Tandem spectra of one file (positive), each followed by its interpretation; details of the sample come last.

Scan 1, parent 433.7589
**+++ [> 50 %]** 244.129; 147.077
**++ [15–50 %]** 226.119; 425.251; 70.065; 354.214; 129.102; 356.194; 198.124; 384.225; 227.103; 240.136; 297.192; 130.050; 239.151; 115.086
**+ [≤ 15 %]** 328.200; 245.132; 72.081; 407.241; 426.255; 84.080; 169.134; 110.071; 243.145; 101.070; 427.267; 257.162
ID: Small ions: 147.077 C5H11N2O3+, 130.050 C5H8NO3+, 129.102 C6H13N2O+, 115.086 C5H11N2O+, 70.065 C4H8N+. Eluted at 143 s.

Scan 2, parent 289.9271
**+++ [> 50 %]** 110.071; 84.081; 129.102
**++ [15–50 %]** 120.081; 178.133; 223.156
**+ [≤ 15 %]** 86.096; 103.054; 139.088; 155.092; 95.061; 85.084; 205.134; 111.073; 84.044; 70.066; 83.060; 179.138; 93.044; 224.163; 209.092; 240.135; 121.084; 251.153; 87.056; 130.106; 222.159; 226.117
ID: Small ions: 86.096 C5H12N+, 84.081 C5H10N+, 84.044 C4H6NO+, 70.066 C4H8N+. Eluted at 143 s.

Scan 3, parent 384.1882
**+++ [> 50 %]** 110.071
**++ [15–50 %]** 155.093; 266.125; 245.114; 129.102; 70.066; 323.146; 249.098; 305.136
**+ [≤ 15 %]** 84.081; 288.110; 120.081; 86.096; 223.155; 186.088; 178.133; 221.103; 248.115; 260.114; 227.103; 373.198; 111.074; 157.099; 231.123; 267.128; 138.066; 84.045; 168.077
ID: Candidate ion formulas, none certain: C16H26N5O6+ (87% of fragment height). Small ions: 155.093 C6H11N4O+, 129.102 C6H13N2O+, 110.071 C5H8N3+, 84.081 C5H10N+, 70.066 C4H8N+. Eluted at 144 s.

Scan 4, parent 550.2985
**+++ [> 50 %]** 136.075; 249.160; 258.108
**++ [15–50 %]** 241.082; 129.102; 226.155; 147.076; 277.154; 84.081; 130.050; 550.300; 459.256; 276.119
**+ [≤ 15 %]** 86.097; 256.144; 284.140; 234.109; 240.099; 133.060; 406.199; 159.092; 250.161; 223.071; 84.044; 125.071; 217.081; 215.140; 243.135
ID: Small ions: 147.076 C5H11N2O3+, 130.050 C5H8NO3+, 125.071 C6H9N2O+, 86.097 C5H12N+, 84.081 C5H10N+. Eluted at 145 s.

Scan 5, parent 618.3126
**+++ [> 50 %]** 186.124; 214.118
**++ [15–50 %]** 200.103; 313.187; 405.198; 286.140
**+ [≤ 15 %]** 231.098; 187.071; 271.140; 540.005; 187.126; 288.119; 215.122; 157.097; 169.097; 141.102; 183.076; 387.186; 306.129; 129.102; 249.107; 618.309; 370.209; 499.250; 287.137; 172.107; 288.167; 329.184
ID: Small ions: 172.107 C7H14N3O2+, 169.097 C8H13N2O2+, 157.097 C7H13N2O2+. Eluted at 145 s.

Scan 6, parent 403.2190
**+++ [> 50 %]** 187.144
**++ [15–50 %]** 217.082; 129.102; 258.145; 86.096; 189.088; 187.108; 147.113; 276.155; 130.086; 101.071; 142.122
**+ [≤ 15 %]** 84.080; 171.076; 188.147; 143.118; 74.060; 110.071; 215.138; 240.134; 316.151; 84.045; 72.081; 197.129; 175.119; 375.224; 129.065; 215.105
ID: Small ions: 147.113 C6H15N2O2+, 130.086 C6H12NO2+, 129.102 C6H13N2O+, 101.071 C4H9N2O+, 86.096 C5H12N+. Eluted at 151 s.

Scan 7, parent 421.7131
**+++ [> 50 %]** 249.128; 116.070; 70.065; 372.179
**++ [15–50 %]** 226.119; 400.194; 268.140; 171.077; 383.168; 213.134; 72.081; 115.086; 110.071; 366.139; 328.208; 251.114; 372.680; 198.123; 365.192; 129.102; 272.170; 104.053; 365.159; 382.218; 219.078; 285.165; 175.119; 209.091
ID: Small ions: 171.077 C7H11N2O3+, 116.070 C5H10NO2+, 115.086 C5H11N2O+, 72.081 C4H10N+, 70.065 C4H8N+. Eluted at 153 s.

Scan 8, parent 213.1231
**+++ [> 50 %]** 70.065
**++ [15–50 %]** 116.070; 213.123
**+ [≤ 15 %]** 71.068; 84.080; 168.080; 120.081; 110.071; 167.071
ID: [M+H]+ of C10H16N2O3; a weak lead is Pro-Pro, O=C(O)C1CCCN1C(=O)C1CCCN1 or something close to it. Confidence 0.51. Eluted at 153 s.
Candidates for C10H16N2O3 [M+H]+, with the chance of each: 0.43 Pro-Pro, O=C(O)C1CCCN1C(=O)C1CCCN1; 0.57 something else

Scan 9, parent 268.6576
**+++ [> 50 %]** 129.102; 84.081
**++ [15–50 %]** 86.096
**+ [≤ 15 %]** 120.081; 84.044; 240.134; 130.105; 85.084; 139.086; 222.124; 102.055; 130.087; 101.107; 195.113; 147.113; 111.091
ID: Not annotated. Eluted at 154 s.

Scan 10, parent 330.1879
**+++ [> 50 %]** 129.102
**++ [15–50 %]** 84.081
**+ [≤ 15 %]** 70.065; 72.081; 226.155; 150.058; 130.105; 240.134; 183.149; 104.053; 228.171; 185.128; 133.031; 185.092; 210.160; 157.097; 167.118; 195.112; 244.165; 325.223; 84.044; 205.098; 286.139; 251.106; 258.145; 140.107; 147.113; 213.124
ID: Small ions: 84.081 C5H10N+, 72.081 C4H10N+, 70.065 C4H8N+. Eluted at 157 s.

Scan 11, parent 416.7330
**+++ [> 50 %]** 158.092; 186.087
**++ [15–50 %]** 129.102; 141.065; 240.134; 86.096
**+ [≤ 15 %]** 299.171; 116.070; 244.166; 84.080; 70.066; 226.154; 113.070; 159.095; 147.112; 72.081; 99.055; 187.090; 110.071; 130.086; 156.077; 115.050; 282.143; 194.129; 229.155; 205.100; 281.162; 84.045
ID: Small ions: 158.092 C6H12N3O2+, 129.102 C6H13N2O+, 116.070 C5H10NO2+, 86.096 C5H12N+, 84.080 C5H10N+. Eluted at 157 s.

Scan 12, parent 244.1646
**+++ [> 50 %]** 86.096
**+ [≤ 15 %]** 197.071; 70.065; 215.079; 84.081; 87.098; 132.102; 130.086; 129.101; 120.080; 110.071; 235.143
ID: Small ions: 132.102 C6H14NO2+, 86.096 C5H12N+, 84.081 C5H10N+, 70.065 C4H8N+. Eluted at 159 s.

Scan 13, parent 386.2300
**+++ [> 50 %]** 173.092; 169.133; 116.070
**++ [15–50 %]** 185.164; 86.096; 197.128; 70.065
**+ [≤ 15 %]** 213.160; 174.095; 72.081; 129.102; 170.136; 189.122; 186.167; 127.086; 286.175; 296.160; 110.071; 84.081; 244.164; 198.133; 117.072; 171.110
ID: Small ions: 173.092 C7H13N2O3+, 129.102 C6H13N2O+, 86.096 C5H12N+, 72.081 C4H10N+, 70.065 C4H8N+. Eluted at 159 s.

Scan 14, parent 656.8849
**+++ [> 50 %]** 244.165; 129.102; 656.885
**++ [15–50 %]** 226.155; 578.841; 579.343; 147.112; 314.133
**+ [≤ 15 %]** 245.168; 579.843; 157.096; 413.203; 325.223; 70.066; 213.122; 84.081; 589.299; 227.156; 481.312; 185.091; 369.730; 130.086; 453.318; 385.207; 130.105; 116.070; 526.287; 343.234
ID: Small ions: 147.112 C6H15N2O2+, 84.081 C5H10N+, 70.066 C4H8N+. Eluted at 160 s.

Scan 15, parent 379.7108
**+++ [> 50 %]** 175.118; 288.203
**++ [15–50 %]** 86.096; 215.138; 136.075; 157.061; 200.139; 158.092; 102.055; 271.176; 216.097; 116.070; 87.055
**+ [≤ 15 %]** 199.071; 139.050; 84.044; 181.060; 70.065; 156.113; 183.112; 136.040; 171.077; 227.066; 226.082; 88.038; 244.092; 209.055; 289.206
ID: Small ions: 157.061 C6H9N2O3+, 116.070 C5H10NO2+, 102.055 C4H8NO2+, 87.055 C3H7N2O+, 86.096 C5H12N+. Eluted at 160 s.

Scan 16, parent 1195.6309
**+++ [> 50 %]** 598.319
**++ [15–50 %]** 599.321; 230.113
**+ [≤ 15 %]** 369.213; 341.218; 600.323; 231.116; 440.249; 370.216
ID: Ion formula probably C52H87N14O18+. Another ion of the same compound would help confirm this. Some main peaks are unassigned, so the spectrum may be mixed. Eluted at 162 s.

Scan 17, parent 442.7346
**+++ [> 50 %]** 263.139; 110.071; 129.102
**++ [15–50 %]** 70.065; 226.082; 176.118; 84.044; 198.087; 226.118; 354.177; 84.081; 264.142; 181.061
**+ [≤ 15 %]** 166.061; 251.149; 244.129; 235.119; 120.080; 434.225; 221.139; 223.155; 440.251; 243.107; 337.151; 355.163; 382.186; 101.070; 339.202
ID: Small ions: 120.080 C8H10N+, 110.071 C5H8N3+, 84.081 C5H10N+, 84.044 C4H6NO+, 70.065 C4H8N+. Eluted at 165 s.

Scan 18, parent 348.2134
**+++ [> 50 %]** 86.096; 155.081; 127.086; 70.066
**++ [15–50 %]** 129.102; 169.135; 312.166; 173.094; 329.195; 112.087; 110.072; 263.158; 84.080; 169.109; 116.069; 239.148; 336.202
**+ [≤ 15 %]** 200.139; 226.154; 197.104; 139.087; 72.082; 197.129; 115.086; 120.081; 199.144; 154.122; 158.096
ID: Small ions: 139.087 C7H11N2O+, 129.102 C6H13N2O+, 112.087 C5H10N3+, 110.072 C5H8N3+, 86.096 C5H12N+. Eluted at 166 s.

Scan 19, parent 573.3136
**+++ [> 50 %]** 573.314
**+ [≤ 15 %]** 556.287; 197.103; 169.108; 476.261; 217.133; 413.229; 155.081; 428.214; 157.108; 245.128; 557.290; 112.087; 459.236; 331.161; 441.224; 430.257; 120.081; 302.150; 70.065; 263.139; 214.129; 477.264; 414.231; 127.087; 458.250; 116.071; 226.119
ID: [M+H]+ of C27H40N8O6; a weak lead is NC(N)=NCCCC(N)C(=O)NCC(=O)N1CCCC1C(=O)NC(Cc1ccccc1)C(=O)N1CCCC1C(=O)O or something close to it. Confidence 0.51. Eluted at 167 s.
Candidates for C27H40N8O6 [M+H]+, with the chance of each: 0.11 NC(N)=NCCCC(N)C(=O)NCC(=O)N1CCCC1C(=O)NC(Cc1ccccc1)C(=O)N1CCCC1C(=O)O; 0.89 something else

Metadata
Source given for the study: food metagenome
Acquired on: maXis
Preparation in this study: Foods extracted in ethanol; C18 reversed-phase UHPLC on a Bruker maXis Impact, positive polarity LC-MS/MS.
Sample metadata: method: C18 RP-UHPLC, positive mode, maXis Impact; extract: ethanol; dose: 1x dilution; material: food
Data set: FOOD Project - Plate 1
Tags: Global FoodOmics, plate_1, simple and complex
